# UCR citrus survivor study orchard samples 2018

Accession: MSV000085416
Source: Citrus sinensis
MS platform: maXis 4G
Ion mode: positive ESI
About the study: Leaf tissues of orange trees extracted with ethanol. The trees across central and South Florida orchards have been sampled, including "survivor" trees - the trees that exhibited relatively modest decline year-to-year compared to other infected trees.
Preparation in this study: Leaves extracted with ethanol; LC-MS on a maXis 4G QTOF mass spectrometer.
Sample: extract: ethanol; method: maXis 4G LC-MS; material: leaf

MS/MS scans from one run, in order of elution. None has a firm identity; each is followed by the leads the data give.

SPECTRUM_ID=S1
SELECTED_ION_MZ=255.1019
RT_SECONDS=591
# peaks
131.0500  139 C9H7O+
172.0495  57
175.0397  104 C10H7O3+
189.0556  317 C11H9O3+
197.0575  56
199.0398  242 C12H7O3+
213.0574  89
225.0514  77
239.0724  56
255.1023  999 precursor
-> [M+H]+ of C16H14O3; best candidate, uncertain: 3-(alpha,alpha-dimethylallyl)psoralen, C=CC(C)(C)c1cc2cc3ccoc3cc2oc1=O.
Structure candidates for C16H14O3 [M+H]+, most likely first: 3-(alpha,alpha-dimethylallyl)psoralen, C=CC(C)(C)c1cc2cc3ccoc3cc2oc1=O 58%; none of these 42%

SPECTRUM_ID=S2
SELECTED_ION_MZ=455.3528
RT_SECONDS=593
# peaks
83.0488  588 C5H7O+
173.1329  146 C13H17+
187.1494  171
229.0870  243 C14H13O3+
311.2366  960 C22H31O+
312.2392  202
419.3351  200
437.3422  999 C30H45O2+
438.3463  329
455.3530  897 precursor
-> C30H47O3+; most likely C30H46O3 as [M+H]+. No structure assigned.

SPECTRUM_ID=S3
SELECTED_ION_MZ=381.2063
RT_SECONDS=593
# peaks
203.0355  39
215.0312  81
216.0446  40
245.0837  55
257.0799  278
271.0968  118 C16H15O4+
313.1436  999 C19H21O4+
314.1473  138
325.1443  40 C20H21O4+
381.2075  110 precursor
-> C24H29O4+; most likely C24H28O4 as [M+H]+. No structure assigned. This scan alone may not settle the call.

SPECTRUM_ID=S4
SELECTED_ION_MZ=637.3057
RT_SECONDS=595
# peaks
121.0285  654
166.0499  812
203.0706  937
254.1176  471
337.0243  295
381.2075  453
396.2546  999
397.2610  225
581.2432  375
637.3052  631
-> Mass differences fit C4H8 to 581.2432.

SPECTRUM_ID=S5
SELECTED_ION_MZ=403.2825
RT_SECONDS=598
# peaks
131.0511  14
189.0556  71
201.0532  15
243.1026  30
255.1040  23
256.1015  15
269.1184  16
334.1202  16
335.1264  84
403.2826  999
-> Best ion formula, uncertain: C23H40NaO4+. Another ion of the same compound would help confirm this.

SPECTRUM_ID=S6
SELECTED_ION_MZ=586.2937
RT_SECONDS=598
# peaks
213.0582  125
229.0475  113 C11H7N3O3+•
229.0863  161 C14H13O3+
259.0974  170
271.0965  111 C16H15O4+
281.0821  139
327.1541  206
466.3307  140
583.3557  107
586.2953  999 precursor
-> Best ion formula, uncertain: C22H44N5O13+.

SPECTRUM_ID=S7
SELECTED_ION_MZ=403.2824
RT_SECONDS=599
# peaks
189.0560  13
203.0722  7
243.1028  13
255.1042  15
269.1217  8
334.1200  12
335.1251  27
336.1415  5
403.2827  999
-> Best ion formula, uncertain: C23H40NaO4+. Another ion of the same compound would help confirm this.

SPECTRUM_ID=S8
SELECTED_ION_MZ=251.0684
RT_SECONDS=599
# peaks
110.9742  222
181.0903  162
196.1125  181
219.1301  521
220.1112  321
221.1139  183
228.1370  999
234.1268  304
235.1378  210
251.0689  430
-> Ion formula C14H12NaO3+; adduct and structure open. Another ion of the same compound would help confirm this. Some main peaks are unassigned, so the spectrum may be mixed.

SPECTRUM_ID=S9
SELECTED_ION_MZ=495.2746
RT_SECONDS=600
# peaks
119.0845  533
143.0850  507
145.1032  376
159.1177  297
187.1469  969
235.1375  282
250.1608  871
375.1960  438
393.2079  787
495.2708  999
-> No confident match or formula.

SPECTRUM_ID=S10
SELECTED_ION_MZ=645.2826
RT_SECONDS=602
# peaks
265.0846  840 C15H14NaO3+
266.0860  100
334.1187  97 C19H19NaO4+•
366.1059  79
403.2818  117
533.1563  121 C31H26NaO7+
576.2090  123
577.2175  168
578.2281  75
645.2839  999 precursor
-> Best ion formula, uncertain: C39H42NaO7+.

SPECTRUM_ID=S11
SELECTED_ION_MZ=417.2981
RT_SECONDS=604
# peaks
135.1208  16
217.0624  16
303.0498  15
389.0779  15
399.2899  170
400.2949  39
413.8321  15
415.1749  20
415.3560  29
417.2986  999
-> Best ion formula, uncertain: C24H42NaO4+. This scan alone may not settle the call.

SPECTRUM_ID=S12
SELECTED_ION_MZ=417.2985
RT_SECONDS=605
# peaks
109.0999  20
119.0853  21 C9H11+
167.0888  18
173.0963  25 C12H13O+
179.1465  17
272.0684  22
389.0840  27
399.2870  170 C24H40NaO3+
400.2950  40 C24H41NaO3+•
417.2990  999 precursor
-> Best ion formula, uncertain: C24H42NaO4+.

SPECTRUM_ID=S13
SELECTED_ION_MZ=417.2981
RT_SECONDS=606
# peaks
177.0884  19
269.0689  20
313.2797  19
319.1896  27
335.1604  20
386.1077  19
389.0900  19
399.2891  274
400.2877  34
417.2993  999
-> Best ion formula, uncertain: C24H42NaO4+. This scan alone may not settle the call.

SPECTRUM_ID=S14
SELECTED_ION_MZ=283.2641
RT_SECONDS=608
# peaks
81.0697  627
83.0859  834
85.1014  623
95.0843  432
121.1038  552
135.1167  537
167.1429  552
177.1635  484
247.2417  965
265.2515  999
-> Ion formula C18H35O2+; adduct and structure open.

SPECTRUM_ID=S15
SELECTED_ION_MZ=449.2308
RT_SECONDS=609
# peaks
229.0841  14
249.2043  16
355.3532  14
403.1878  999 C24H28NaO4+
404.1900  292
405.2023  36
431.2065  14
447.3183  17
447.3591  18
449.2303  189 precursor
-> C26H34NaO5+; most likely C26H34O5 as [M+Na]+. No structure assigned.

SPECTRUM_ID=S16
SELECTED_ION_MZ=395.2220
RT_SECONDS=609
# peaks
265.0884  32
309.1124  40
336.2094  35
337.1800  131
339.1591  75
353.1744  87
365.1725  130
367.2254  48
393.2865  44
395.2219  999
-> [M+H]+ of C25H30O4; a weak lead is C=CC(C)(C)c1cc2c(OC)c3c(c(C(C)(C)C=C)c2oc1=O)OC(C)(C)C=C3 or something close to it.

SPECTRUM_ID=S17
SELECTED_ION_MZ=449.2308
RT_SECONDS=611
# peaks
107.0859  32
168.0774  32
175.0397  43 C10H7O3+
252.1740  60
403.1882  999 C24H28NaO4+
404.1928  210
405.2025  78
447.2011  41
447.3860  46
449.2313  241 precursor
-> C26H34NaO5+; most likely C26H34O5 as [M+Na]+. No structure assigned.

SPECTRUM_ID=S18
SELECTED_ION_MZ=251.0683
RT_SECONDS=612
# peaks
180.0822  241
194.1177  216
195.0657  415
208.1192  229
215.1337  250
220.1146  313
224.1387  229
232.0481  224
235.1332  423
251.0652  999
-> No confident match or formula.

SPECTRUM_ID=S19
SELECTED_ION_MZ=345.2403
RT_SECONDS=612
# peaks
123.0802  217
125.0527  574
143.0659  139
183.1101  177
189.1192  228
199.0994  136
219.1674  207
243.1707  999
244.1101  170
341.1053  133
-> Best ion formula, uncertain: C20H34NaO3+. This scan alone may not settle the call. Some main peaks are unassigned, so the spectrum may be mixed.

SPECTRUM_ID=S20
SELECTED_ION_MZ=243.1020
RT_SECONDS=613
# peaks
115.0555  100
117.0693  145 C9H9+
131.0491  674 C9H7O+
173.0569  115
175.0371  105
187.0402  147
189.0546  999 C11H9O3+
201.0607  198
215.0691  109
243.1022  718 precursor
-> C15H15O3+; most likely C15H14O3 as [M+H]+. No structure assigned. This scan alone may not settle the call.
Structure candidates for C15H16O4 [M+H-H2O]+, most likely first: Auraptenol, C=C(C)C(O)Cc1c(OC)ccc2ccc(=O)oc12 12%; none of these 88%

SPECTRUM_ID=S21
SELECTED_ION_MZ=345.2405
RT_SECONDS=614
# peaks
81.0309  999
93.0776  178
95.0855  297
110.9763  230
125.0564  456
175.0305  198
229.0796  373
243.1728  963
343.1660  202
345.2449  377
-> Best ion formula, uncertain: C20H34NaO3+.

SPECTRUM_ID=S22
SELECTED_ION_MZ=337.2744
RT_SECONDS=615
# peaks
83.0865  245 C6H11+
85.1003  183 C6H13+
109.1020  284 C8H13+
125.1318  182 C9H17+
139.0755  187 C8H11O2+
153.0907  232 C9H13O2+
249.1873  187
301.2505  223
319.2645  999 C21H35O2+
337.2750  281 precursor
-> [M+H]+ of C21H36O3; best candidate, uncertain: Pregnanetriol, CC(O)C1(O)CCC2C3CCC4CC(O)CCC4(C)C3CCC21C. This scan alone may not settle the call.
Structure candidates for C21H36O3 [M+H]+, most likely first: Pregnanetriol, CC(O)C1(O)CCC2C3CCC4CC(O)CCC4(C)C3CCC21C 54%; CC12CC(CO)C(O)CC1CCC1C2CCC2(C)C1CCC2(C)O 9%; COC1CC2C3CC(OC)C4CC(O)CCC4(C)C3CCC2(C)C1 5%; none of these 32%

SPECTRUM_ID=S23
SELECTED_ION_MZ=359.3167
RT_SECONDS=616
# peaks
83.0844  160
85.1015  342 C6H13+
95.0853  472 C7H11+
97.1006  170 C7H13+
109.0996  141
267.2692  883 C18H35O+
268.2720  151
285.2778  194
341.3048  999 C21H41O3+
342.3101  264
-> Probably MG 18:0, C21H42O4, as [M+H]+.

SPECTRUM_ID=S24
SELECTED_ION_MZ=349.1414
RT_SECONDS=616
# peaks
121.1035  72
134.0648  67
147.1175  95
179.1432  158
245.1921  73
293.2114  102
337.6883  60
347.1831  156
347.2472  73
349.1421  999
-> Best ion formula, uncertain: C20H22NaO4+. This scan alone may not settle the call.

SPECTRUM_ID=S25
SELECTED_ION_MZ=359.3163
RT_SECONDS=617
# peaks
81.0702  212 C6H9+
83.0855  147 C6H11+
85.1017  308 C6H13+
95.0859  545 C7H11+
97.1004  154 C7H13+
109.1014  251 C8H13+
123.1163  131 C9H15+
267.2695  652
341.3066  999
342.3085  184
-> Probably MG 18:0, C21H42O4, as [M+H]+.

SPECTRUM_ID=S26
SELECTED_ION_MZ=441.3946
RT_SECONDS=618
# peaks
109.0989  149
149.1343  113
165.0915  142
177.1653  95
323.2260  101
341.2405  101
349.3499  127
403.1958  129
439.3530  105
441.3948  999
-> Best ion formula, uncertain: C27H53O4+. This scan alone may not settle the call.

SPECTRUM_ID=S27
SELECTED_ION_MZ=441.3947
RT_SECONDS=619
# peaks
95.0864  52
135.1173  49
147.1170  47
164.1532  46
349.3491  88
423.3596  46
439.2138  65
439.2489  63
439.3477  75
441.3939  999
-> Best ion formula, uncertain: C27H53O4+. This scan alone may not settle the call.

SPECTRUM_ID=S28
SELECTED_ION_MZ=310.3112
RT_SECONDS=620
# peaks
83.0857  225 C6H11+
97.1011  173 C7H13+
111.1164  69 C8H15+
114.0919  74 C6H12NO+
142.1223  96 C8H16NO+
149.1345  76
226.2177  72 C14H28NO+
275.2742  181 C20H35+
293.2870  256
310.3111  999 precursor
-> Ion formula C20H40NO+; adduct and structure open.

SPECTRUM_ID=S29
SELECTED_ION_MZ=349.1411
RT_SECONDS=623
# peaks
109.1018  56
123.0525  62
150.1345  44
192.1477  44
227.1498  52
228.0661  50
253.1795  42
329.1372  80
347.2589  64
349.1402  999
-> Best ion formula, uncertain: C20H22NaO4+. This scan alone may not settle the call.

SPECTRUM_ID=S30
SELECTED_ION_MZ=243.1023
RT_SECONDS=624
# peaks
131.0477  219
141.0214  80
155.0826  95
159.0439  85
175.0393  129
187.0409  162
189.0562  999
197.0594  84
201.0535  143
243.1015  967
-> Ion formula C15H15O3+; adduct and structure open.

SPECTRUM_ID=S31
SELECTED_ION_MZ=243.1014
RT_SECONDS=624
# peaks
131.0500  250 C9H7O+
159.0412  107
164.0541  64
173.0576  93
184.0520  51
187.0369  138
189.0551  681 C11H9O3+
190.0606  97
201.0543  180 C12H9O3+
243.1031  999 precursor
-> Ion formula C15H15O3+; adduct and structure open. This scan alone may not settle the call.
Structure candidates, most likely first: Auraptenol, C=C(C)C(O)Cc1c(OC)ccc2ccc(=O)oc12 as [M+H-H2O]+ 18%; Meranzin, COc1ccc2ccc(=O)oc2c1CC(O)C(C)(C)O as [M+H-2H2O]+ 6%; none of these 76%

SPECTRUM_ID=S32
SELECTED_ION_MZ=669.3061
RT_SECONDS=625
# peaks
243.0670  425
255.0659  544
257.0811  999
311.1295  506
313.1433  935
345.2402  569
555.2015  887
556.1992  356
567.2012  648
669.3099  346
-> Best ion formula, uncertain: C40H45O9+.

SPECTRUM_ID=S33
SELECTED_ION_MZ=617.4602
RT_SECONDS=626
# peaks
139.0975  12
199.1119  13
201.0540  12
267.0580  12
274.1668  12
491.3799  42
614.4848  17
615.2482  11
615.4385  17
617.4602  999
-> Low-mass fragments fit 139.0975 C6H11N4+.

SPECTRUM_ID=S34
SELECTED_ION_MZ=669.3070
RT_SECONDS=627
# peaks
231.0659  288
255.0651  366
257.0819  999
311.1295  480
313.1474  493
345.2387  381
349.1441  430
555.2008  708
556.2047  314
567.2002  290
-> No confident match or formula.
